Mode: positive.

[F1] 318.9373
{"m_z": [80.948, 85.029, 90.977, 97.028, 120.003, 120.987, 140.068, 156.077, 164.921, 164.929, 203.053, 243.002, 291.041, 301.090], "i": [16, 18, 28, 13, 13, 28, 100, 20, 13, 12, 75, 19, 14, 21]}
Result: By mass alone: 97.028 C5H5O2+, 85.029 C4H5O2+. Retention 14 s.

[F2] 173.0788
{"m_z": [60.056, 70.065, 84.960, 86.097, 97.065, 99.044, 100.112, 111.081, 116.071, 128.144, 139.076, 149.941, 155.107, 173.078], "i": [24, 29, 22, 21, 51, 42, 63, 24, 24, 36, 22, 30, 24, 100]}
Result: By mass alone: 116.071 C5H10NO2+, 99.044 C5H7O2+, 70.065 C4H8N+. Often a marker: 70.065 (proline immonium); isomers are possible. Retention 24 s.

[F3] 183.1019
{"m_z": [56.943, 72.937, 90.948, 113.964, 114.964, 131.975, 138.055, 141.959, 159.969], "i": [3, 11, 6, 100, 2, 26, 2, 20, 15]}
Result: Reads as inorganic or metal-containing ion. Estimated probability 0.80. Retention 24 s.

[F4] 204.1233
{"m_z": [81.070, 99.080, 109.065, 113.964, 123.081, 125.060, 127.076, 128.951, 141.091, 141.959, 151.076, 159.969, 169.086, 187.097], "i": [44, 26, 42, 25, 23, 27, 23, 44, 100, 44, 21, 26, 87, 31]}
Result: Ion C9H18NO4+, likely [M+NH4]+ of C9H14O4; structure open. A better scan would help confirm this. Estimated probability 0.78. Retention 29 s.
Peaks:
  187.097 C9H15O4+ (loss of NH3)
  169.086 C9H13O3+ (loss of H2O + NH3)
  151.076 C9H11O2+ (loss of 2 H2O + NH3)
  141.091 C8H13O2+ (loss of CH5NO2)
  127.076 C7H11O2+ (loss of C2H7NO2)
  125.060 C7H9O2+ (loss of C2H9NO2)
  123.081 C8H11O+ (loss of CH7NO3)
  109.065 C7H9O+ (loss of C2H9NO3)
  99.080 C6H11O+
  81.070 C6H9+

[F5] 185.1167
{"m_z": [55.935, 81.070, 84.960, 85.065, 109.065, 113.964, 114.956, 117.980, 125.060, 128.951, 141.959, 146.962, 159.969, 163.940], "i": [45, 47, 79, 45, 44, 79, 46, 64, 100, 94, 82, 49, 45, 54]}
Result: Ion C10H17O3+, likely [M+H]+ of C10H16O3; structure open. Some main peaks are unassigned, so the spectrum may be mixed. Retention 35 s.

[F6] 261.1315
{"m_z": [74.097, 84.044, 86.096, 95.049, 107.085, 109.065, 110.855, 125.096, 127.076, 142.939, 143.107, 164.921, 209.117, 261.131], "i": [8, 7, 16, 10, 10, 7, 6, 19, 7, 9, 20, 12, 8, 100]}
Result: By mass alone: 125.096 C8H13O+, 109.065 C7H9O+, 107.085 C8H11+, 95.049 C6H7O+, 86.096 C5H12N+, 84.044 C4H6NO+, 74.097 C4H12N+. Often a marker: 86.096 (leucine or isoleucine immonium), 84.044 (glutamate or glutamine fragment); isomers are possible. Retention 60 s.

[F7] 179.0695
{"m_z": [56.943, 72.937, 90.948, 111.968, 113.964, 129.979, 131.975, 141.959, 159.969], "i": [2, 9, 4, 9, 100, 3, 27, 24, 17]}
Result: Reads as inorganic or metal-containing ion. Estimated probability 0.80. Retention 62 s.

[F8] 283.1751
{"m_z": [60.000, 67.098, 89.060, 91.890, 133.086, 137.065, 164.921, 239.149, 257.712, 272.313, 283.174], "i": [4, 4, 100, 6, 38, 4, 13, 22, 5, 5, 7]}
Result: Likely Hexaethylene glycol, OCCOCCOCCOCCOCCOCCO (C12H26O7, [M+H]+). Likely class: Organooxygen compounds. Estimated probability 0.86. Retention 67 s.
Possible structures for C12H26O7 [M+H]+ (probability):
  Hexaethylene glycol, OCCOCCOCCOCCOCCOCCO, p=86%
  something else, p=14%
Peaks:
  283.174 precursor
  239.149 C10H23O6+ (loss of C2H4O)
  133.086 C6H13O3+
  89.060 C4H9O2+

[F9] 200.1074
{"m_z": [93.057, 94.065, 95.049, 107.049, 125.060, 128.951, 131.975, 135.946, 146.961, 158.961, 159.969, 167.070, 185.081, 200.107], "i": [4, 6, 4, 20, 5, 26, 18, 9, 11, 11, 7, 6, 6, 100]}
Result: Reads as inorganic or metal-containing ion. Estimated probability 0.80. Retention 67 s.

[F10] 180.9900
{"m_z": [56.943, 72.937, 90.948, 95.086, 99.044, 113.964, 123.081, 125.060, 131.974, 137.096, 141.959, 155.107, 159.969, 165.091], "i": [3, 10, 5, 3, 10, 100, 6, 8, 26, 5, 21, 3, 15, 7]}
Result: No confident match or formula. Retention 74 s.

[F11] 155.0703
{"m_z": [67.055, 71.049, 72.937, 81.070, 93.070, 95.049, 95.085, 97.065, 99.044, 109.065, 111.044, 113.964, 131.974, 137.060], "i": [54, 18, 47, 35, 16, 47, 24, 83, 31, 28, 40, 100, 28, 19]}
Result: The ion is C8H11O3+. Estimated probability 0.96. Retention 80 s.
Peaks:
  137.060 C8H9O2+ (loss of H2O)
  111.044 C6H7O2+ (loss of C2H4O)
  109.065 C7H9O+ (loss of CH2O2)
  99.044 C5H7O2+ (loss of C3H4O)
  97.065 C6H9O+ (loss of C2H2O2)
  95.049 C6H7O+ (loss of C2H4O2)
  93.070 C7H9+ (loss of CH2O3)
  81.070 C6H9+ (loss of C2H2O3)
  71.049 C4H7O+ (loss of C4H4O2)
  67.055 C5H7+ (loss of C3H4O3)

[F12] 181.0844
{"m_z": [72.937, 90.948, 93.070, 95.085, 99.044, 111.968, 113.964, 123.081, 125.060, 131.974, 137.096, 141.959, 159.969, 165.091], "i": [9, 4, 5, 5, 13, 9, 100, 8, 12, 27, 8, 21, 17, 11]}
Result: Reads as inorganic or metal-containing ion. Estimated probability 0.80. Retention 91 s.

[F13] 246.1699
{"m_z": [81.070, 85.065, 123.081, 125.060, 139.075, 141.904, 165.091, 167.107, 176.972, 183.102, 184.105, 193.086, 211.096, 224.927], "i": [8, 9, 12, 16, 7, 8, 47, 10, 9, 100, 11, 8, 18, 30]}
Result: Ion C12H24NO4+, likely [M+NH4]+ of C12H20O4; structure open. A better scan would help confirm this. Estimated probability 0.80. Retention 102 s.
Peaks:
  183.102 C10H15O3+ (loss of C2H9NO)
  167.107 C10H15O2+ (loss of C2H9NO2)
  165.091 C10H13O2+ (loss of C2H11NO2)
  125.060 C7H9O2+
  123.081 C8H11O+
  85.065 C5H9O+
  81.070 C6H9+

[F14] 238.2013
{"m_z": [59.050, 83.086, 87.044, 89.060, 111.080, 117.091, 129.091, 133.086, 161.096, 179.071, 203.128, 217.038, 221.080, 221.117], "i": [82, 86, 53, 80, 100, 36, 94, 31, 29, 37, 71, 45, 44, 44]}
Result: Ion formula probably C11H28NO4+. Estimated probability 0.69. Retention 129 s.
Peaks:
  129.091 C7H13O2+
  117.091 C6H13O2+
  111.080 C7H11O+
  89.060 C4H9O2+
  87.044 C4H7O2+
  83.086 C6H11+
  59.050 C3H7O+

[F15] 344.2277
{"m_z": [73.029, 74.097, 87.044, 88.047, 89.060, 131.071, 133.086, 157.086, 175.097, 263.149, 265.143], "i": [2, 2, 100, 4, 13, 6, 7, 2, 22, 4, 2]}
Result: Tentatively heptaethylene glycol, OCCOCCOCCOCCOCCOCCOCCO (C14H30O8, [M+NH4]+). Estimated probability 0.66. Retention 140 s.
Possible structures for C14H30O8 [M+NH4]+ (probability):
  heptaethylene glycol, OCCOCCOCCOCCOCCOCCOCCO, p=66%
  something else, p=34%
Peaks:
  175.097 C8H15O4+
  133.086 C6H13O3+
  131.071 C6H11O3+
  89.060 C4H9O2+
  87.044 C4H7O2+

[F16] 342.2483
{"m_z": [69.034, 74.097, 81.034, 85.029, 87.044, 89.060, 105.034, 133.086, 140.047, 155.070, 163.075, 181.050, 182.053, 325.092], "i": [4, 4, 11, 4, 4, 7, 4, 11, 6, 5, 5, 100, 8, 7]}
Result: Ion formula probably C15H36NO7+. This spectrum alone may not be enough to confirm it. Retention 167 s.

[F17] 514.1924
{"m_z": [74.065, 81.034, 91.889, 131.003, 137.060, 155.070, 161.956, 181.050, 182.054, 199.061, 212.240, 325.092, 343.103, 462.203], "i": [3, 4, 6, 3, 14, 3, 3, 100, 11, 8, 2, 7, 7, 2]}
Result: Tentatively COc1cc(CO)ccc1OC1OC(COC(=O)c2cc(OC)c(O)c(OC)c2)C(O)C(O)C1O or a related isomer (C23H28O12, [M+NH4]+). Likely class: Tannins. Estimated probability 0.57. Retention 169 s.
Possible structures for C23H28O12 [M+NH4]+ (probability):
  COc1cc(CO)ccc1OC1OC(COC(=O)c2cc(OC)c(O)c(OC)c2)C(O)C(O)C1O, p=57%
  something else, p=43%
Peaks:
  343.103 C15H19O9+
  325.092 C15H17O8+
  199.061 C9H11O5+
  181.050 C9H9O4+
  137.060 C8H9O2+
  81.034 C5H5O+

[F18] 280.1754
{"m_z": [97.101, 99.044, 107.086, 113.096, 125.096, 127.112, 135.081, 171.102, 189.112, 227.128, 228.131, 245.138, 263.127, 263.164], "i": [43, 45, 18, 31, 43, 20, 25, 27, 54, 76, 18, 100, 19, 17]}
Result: A weak lead: MG 9:1;O2, C12H22O6, [M+NH4]+. Estimated probability 0.50. Retention 172 s.
Peaks:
  245.138 C12H21O5+ (loss of H2O + NH3)
  227.128 C12H19O4+ (loss of 2 H2O + NH3)
  189.112 C9H17O4+ (loss of C3H9NO2)
  171.102 C9H15O3+
  135.081 C9H11O+
  127.112 C8H15O+
  125.096 C8H13O+
  113.096 C7H13O+
  107.086 C8H11+
  99.044 C5H7O2+
  97.101 C7H13+

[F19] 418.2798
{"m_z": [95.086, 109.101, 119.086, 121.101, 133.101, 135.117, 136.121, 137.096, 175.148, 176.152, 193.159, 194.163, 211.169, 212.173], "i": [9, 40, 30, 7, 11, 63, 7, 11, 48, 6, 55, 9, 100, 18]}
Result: Ion C21H40NO7+, likely [M+NH4]+ of C21H36O7; structure open. Estimated probability 0.89. Retention 179 s.
Peaks:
  211.169 C13H23O2+
  193.159 C13H21O+
  175.148 C13H19+
  137.096 C9H13O+
  135.117 C10H15+
  133.101 C10H13+
  121.101 C9H13+
  119.086 C9H11+
  109.101 C8H13+
  95.086 C7H11+

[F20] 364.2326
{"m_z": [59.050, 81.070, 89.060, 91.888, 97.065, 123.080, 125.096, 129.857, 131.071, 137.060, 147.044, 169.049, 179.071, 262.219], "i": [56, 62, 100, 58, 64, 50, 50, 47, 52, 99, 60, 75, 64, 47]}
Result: Ion formula probably C17H34NO7+. Estimated probability 0.64. Retention 180 s.
Peaks:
  179.071 C10H11O3+
  169.049 C8H9O4+
  147.044 C9H7O2+
  137.060 C8H9O2+
  131.071 C6H11O3+
  125.096 C8H13O+
  123.080 C8H11O+
  97.065 C6H9O+
  89.060 C4H9O2+
  81.070 C6H9+
  59.050 C3H7O+

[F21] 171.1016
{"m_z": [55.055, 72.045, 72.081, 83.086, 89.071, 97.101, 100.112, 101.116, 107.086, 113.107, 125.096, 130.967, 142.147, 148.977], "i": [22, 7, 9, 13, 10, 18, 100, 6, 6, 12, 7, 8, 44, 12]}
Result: Ion formula probably C9H15O3+. This spectrum alone may not be enough to confirm it. Some main peaks are unassigned, so the spectrum may be mixed. Retention 185 s.

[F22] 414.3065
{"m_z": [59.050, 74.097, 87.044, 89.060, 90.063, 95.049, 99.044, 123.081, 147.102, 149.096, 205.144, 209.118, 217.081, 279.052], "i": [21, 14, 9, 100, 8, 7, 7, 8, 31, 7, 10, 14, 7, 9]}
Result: By mass alone: 149.096 C10H13O+, 147.102 C7H15O3+, 123.081 C8H11O+, 99.044 C5H7O2+, 95.049 C6H7O+, 89.060 C4H9O2+, 87.044 C4H7O2+, 74.097 C4H12N+, 59.050 C3H7O+. Often a marker: 89.060 (polyethylene glycol unit); isomers are possible. Retention 197 s.

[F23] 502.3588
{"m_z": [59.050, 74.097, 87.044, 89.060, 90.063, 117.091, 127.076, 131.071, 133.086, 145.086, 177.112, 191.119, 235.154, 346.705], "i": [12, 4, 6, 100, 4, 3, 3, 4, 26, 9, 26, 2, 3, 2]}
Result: Ion formula probably C23H52NO10+. Estimated probability 0.68. Retention 202 s.
Possible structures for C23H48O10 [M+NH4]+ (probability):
  CCCCCOCCOCCOCCOCCOCCOCCOCCOCCOCCO, p=6%
  COCCOCCOCCOCCOCCOCCOCCOCCOCCOC(C)(C)C (in silico), p=4%
  CCCCOCCOCCOCCOCCOCCOCCOCCOCCOCCOC, p=3%
  CCC(C)COCCOCCOCCOCCOCCOCCOCCOCCOCCO, p=3%
  CC(C)(C)OCCCOCCOCCOCCOCCOCCOCCOCCOCCO (in silico), p=3%
  something else, p=81%
Peaks:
  177.112 C8H17O4+
  145.086 C7H13O3+
  133.086 C6H13O3+
  131.071 C6H11O3+
  89.060 C4H9O2+
  87.044 C4H7O2+
  59.050 C3H7O+

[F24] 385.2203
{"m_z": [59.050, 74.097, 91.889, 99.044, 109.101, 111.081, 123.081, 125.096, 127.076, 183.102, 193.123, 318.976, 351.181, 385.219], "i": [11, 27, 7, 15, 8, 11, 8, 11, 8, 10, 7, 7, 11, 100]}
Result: By mass alone: 127.076 C7H11O2+, 125.096 C8H13O+, 123.081 C8H11O+, 111.081 C7H11O+, 109.101 C8H13+, 99.044 C5H7O2+, 74.097 C4H12N+, 59.050 C3H7O+. Retention 209 s.

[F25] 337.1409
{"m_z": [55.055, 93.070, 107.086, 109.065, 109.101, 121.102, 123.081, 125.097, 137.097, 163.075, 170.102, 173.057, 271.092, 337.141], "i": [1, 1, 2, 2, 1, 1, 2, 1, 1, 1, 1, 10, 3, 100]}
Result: Ion formula probably C19H22NaO4+. Estimated probability 0.63. Retention 212 s.
Peaks:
  337.141 precursor
  173.057 C9H10NaO2+
  163.075 C10H11O2+
  137.097 C9H13O+
  125.097 C8H13O+
  123.081 C8H11O+
  121.102 C9H13+
  109.101 C8H13+
  109.065 C7H9O+
  107.086 C8H11+
  93.070 C7H9+
  55.055 C4H7+

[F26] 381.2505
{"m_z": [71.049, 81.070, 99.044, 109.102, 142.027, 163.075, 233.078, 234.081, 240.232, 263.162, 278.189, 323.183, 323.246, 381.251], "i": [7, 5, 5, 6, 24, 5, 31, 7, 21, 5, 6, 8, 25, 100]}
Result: Precursor loses C2H8NO4P to 240.232. By mass alone: 109.102 C8H13+, 99.044 C5H7O2+, 81.070 C6H9+, 71.049 C4H7O+. Retention 253 s.

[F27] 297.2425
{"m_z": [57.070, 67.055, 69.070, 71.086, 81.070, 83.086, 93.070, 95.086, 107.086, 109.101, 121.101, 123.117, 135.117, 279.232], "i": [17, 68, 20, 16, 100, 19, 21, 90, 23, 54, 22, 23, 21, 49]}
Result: A weak lead: FA 18:1;O2, C18H34O4, [M+H-H2O]+. Estimated probability 0.54. Retention 266 s.
Peaks:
  279.232 C18H31O2+ (loss of H2O)
  135.117 C10H15+
  123.117 C9H15+
  121.101 C9H13+
  109.101 C8H13+
  107.086 C8H11+
  95.086 C7H11+
  93.070 C7H9+
  83.086 C6H11+
  81.070 C6H9+
  71.086 C5H11+
  69.070 C5H9+
  67.055 C5H7+
  57.070 C4H9+

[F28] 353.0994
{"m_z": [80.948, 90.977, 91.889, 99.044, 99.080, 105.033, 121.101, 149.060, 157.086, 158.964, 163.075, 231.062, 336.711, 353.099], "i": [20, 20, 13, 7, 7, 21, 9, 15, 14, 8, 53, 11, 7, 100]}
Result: Ion C18H18NaO6+, likely [M+Na]+ of C18H18O6; structure open. A better scan would help confirm this. Estimated probability 0.75. Retention 271 s.
Peaks:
  353.099 precursor
  231.062 C11H12NaO4+
  163.075 C10H11O2+
  157.086 C8H13O3+
  149.060 C9H9O2+
  121.101 C9H13+
  105.033 C7H5O+
  99.080 C6H11O+
  99.044 C5H7O2+

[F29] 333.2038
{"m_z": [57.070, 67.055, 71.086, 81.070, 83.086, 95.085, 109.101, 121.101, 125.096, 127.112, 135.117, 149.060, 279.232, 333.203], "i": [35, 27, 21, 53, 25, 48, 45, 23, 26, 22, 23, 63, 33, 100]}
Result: Ion formula probably C18H30NaO4+. Estimated probability 0.56. Retention 271 s.
Peaks:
  333.203 precursor
  149.060 C9H9O2+
  135.117 C10H15+
  127.112 C8H15O+
  125.096 C8H13O+
  121.101 C9H13+
  109.101 C8H13+
  95.085 C7H11+
  83.086 C6H11+
  81.070 C6H9+
  71.086 C5H11+
  67.055 C5H7+
  57.070 C4H9+

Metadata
Organism or sample type: Homo sapiens
MS platform: Q Exactive
Preparation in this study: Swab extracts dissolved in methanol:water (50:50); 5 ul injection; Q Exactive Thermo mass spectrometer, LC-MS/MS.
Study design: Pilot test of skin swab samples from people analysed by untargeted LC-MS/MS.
Material: skin swab
Extract: methanol:water (50:50)
Method: Q Exactive, LC-MS/MS
Data set: CMI Loreal pilot swab samples test
